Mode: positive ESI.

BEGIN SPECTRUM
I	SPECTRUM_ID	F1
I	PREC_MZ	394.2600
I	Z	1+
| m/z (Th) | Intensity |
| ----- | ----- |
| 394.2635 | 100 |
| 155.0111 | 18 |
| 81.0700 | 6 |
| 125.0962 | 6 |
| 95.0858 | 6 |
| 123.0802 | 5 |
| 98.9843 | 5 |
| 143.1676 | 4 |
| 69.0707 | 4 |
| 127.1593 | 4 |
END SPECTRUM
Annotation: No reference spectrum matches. Formula: undetermined. Fragments with one fitting formula: 125.0962 C8H13O+, 123.0802 C8H11O+, 95.0858 C7H11+, 81.0700 C6H9+. RT 6.3 min.

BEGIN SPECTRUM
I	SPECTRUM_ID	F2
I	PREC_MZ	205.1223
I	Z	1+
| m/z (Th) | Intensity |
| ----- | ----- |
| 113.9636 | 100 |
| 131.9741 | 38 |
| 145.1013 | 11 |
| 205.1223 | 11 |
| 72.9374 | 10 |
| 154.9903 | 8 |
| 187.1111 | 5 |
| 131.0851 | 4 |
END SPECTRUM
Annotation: Likely inorganic or metal-containing ion. RT 6.6 min.

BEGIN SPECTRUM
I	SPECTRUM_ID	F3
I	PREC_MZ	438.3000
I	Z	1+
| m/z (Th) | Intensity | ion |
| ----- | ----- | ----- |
| 266.2832 | 100 | C18H36N+ |
| 284.2943 | 49 | C18H38NO+ |
| 420.2874 | 20 | C21H43NO5P+ (loss of H2O) |
| 438.2968 | 12 | precursor |
| 293.2110 | 10 | C18H29O3+ |
| 84.0807 | 9 | C5H10N+ |
| 267.2888 | 7 |  |
| 104.1062 | 6 | C5H14NO+ |
| 184.0727 | 6 | C5H15NO4P+ |
| 302.1178 | 5 |  |
| 69.0699 | 5 | C5H9+ |
| 116.9836 | 5 |  |
END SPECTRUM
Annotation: Likely the lipid LPE O-16:1 (C21H44NO6P, [M+H]+). RT 6.9 min.

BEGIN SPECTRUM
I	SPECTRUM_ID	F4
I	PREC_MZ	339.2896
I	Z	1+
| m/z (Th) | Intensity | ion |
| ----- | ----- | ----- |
| 339.2886 | 100 | precursor |
| 83.0857 | 61 | C6H11+ |
| 69.0702 | 47 | C5H9+ |
| 189.0054 | 47 |  |
| 97.1012 | 39 | C7H13+ |
| 95.0855 | 36 | C7H11+ |
| 81.0700 | 32 | C6H9+ |
| 109.1012 | 32 | C8H13+ |
| 67.0546 | 28 | C5H7+ |
| 174.9899 | 28 |  |
| 57.0703 | 25 | C4H9+ |
| 55.0547 | 15 | C4H7+ |
| 121.1010 | 13 | C9H13+ |
| 57.0338 | 10 | C3H5O+ |
| 93.0698 | 10 | C7H9+ |
| 213.0412 | 9 |  |
| 185.0106 | 8 |  |
| 71.0858 | 8 | C5H11+ |
| 336.2723 | 7 |  |
| 135.1169 | 7 | C10H15+ |
| 191.0009 | 7 |  |
| 97.0645 | 6 | C6H9O+ |
END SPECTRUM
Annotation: Likely the lipid MG 18:1 (C21H40O4, [M+H-H2O]+). RT 8.2 min.

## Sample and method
Species: Mus musculus
Instrument: Q Exactive
Sample: method: C18 reverse phase, positive ESI, Q Exactive; material: uterus; extract: methanol-water (1:1); sex: female
Dataset: ABX 3D Mouse Plates 17-21
Keywords: Antibiotics, mouse models
